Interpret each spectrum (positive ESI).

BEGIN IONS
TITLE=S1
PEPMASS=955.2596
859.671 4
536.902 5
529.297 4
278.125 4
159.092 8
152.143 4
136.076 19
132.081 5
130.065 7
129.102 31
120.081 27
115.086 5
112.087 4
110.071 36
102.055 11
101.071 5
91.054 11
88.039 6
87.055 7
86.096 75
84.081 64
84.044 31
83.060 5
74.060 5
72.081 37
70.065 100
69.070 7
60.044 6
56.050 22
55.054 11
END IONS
Low-mass fragments fit 159.092 C10H11N2+, 136.076 C8H10NO+, 130.065 C9H8N+, 129.102 C6H13N2O+, 120.081 C8H10N+, 115.086 C5H11N2O+, 110.071 C5H8N3+, 102.055 C4H8NO2+, 91.054 C7H7+, 88.039 C3H6NO2+, 87.055 C3H7N2O+, 86.096 C5H12N+, 84.081 C5H10N+, 84.044 C4H6NO+, 83.060 C4H7N2+, 74.060 C3H8NO+, 72.081 C4H10N+, 70.065 C4H8N+, 69.070 C5H9+, 60.044 C2H6NO+, 56.050 C3H6N+, 55.054 C4H7+. No confident formula. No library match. Eluted at 5.1 min.

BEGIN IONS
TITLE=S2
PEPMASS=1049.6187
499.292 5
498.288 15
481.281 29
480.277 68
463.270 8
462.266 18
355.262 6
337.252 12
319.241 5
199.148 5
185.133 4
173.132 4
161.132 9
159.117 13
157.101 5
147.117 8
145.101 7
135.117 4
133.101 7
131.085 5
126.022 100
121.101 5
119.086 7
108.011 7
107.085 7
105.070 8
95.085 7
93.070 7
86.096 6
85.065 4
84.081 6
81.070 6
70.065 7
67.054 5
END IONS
Low-mass fragments fit 161.132 C12H17+, 159.117 C12H15+, 147.117 C11H15+, 145.101 C11H13+, 133.101 C10H13+, 121.101 C9H13+, 119.086 C9H11+, 107.085 C8H11+, 105.070 C8H9+, 95.085 C7H11+, 93.070 C7H9+, 86.096 C5H12N+, 84.081 C5H10N+, 81.070 C6H9+, 70.065 C4H8N+. No confident formula. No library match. Eluted at 5.1 min.

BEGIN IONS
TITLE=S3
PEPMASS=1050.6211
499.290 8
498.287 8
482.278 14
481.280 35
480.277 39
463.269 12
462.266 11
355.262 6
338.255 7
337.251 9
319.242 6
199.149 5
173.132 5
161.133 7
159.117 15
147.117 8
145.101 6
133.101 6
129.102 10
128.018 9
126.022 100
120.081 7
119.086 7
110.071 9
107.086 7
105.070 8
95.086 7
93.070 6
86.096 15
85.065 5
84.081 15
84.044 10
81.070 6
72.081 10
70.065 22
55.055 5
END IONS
Low-mass fragments fit 161.133 C12H17+, 159.117 C12H15+, 147.117 C11H15+, 145.101 C11H13+, 133.101 C10H13+, 129.102 C6H13N2O+, 120.081 C8H10N+, 119.086 C9H11+, 110.071 C5H8N3+, 107.086 C8H11+, 105.070 C8H9+, 95.086 C7H11+, 93.070 C7H9+, 86.096 C5H12N+, 85.065 C5H9O+, 84.081 C5H10N+, 84.044 C4H6NO+, 81.070 C6H9+, 72.081 C4H10N+, 70.065 C4H8N+. No confident formula. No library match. Eluted at 5.1 min.

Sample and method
Sample origin: Mus musculus
Mass spectrometer: Q Exactive
Material: ileum
Extract: 70% methanol
Data set: BAAT knockout mouse metabolome
Keywords: Mouse, bile acid, BAAT
Repository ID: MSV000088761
